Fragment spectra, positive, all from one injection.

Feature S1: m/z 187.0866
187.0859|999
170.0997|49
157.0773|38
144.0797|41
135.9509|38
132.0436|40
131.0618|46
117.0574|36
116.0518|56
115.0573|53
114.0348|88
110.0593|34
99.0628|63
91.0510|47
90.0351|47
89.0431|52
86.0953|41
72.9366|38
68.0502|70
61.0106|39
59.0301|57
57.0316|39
Precursor loses CH2O to 157.0773. Fragments: 132.0436 C8H6NO+, 110.0593 C6H8NO+, 68.0502 C4H6N+. Ion C11H11N2O+, likely [M+H]+ of C11H10N2O; structure open. tR 520 s.

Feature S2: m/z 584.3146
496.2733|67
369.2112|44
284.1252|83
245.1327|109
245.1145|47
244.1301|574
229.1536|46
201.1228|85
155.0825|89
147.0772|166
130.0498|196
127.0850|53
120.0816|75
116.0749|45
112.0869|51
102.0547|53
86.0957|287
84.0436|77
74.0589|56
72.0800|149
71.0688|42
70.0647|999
Low-mass fragments fit 147.0772 C5H11N2O3+, 130.0498 C5H8NO3+, 112.0869 C5H10N3+, 102.0547 C4H8NO2+, 70.0647 C4H8N+. No formula scored well. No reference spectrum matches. tR 522 s.

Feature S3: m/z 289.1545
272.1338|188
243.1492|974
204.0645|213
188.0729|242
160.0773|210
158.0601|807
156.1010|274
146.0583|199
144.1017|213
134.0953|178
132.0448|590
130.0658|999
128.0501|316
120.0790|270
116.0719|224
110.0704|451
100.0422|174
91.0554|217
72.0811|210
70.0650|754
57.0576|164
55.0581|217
Precursor loses CH2O2 to 243.1492. Fragments: 243.1492 C15H19N2O+, 158.0601 C10H8NO+, 130.0658 C9H8N+, 70.0650 C4H8N+. Ion C16H21N2O3+, likely [M+H]+ of C16H20N2O3; structure open. Estimated probability 0.87. tR 522 s.

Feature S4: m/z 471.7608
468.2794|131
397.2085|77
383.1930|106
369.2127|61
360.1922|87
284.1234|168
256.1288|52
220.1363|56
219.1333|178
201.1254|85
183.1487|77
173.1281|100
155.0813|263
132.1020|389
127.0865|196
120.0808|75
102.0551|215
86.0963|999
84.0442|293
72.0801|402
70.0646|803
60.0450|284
Low-mass fragments fit 132.1020 C6H14NO2+, 102.0551 C4H8NO2+, 86.0963 C5H12N+, 84.0442 C4H6NO+, 60.0450 C2H6NO+. No formula scored well. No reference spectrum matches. tR 541 s.

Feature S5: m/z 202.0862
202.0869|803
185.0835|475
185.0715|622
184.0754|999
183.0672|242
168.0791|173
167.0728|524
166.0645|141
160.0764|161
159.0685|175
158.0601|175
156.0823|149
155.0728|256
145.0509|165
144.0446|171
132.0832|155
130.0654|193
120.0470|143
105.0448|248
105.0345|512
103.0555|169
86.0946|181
Precursor loses H2O to 184.0754, 2 H2O to 166.0645, C2H2O to 160.0764. Low-mass fragments fit 145.0509 C7H5N4+, 130.0654 C9H8N+. No formula scored well. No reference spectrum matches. tR 544 s.

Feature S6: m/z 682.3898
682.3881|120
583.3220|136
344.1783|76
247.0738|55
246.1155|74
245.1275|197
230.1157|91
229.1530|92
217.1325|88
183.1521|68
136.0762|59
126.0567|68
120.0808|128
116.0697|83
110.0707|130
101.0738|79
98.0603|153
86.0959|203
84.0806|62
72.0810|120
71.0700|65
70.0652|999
Low-mass fragments fit 120.0808 C8H10N+, 98.0603 C5H8NO+, 84.0806 C5H10N+, 72.0810 C4H10N+, 70.0652 C4H8N+. No formula scored well. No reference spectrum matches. tR 551 s.

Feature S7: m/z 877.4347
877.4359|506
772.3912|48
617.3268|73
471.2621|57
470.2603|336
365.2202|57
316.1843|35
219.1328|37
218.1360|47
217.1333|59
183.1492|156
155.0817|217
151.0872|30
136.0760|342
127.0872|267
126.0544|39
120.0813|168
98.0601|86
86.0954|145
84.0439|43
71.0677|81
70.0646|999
Low-mass fragments fit 155.0817 C7H11N2O2+, 136.0760 C8H10NO+, 127.0872 C6H11N2O+, 120.0813 C8H10N+, 70.0646 C4H8N+. No formula scored well. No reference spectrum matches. tR 554 s.

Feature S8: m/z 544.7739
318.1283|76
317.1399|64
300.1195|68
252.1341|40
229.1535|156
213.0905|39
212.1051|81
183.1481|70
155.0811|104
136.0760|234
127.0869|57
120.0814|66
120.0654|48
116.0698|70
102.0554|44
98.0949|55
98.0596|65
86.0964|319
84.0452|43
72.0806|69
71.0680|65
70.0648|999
Low-mass fragments fit 136.0760 C8H10NO+, 120.0814 C8H10N+, 86.0964 C5H12N+, 72.0806 C4H10N+, 70.0648 C4H8N+. No formula scored well. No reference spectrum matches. tR 554 s.

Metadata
Organism: Pseudomonas aeruginosa
Instrument: timsTOF Pro
Preparation in this study: Cell pellets extracted in methanol with internal standards, dried, resuspended in 50% acetonitrile with 0.1% formic acid; reversed-phase C18 UHPLC on a Bruker timsTOF Pro, ESI positive.
Run details: strain: isolate MHH17704; material: bacterial cell pellet; extract: methanol; medium: LB medium; method: reversed-phase C18 LC-MS, ESI positive, timsTOF Pro; time: grown to OD600 about 2
Title: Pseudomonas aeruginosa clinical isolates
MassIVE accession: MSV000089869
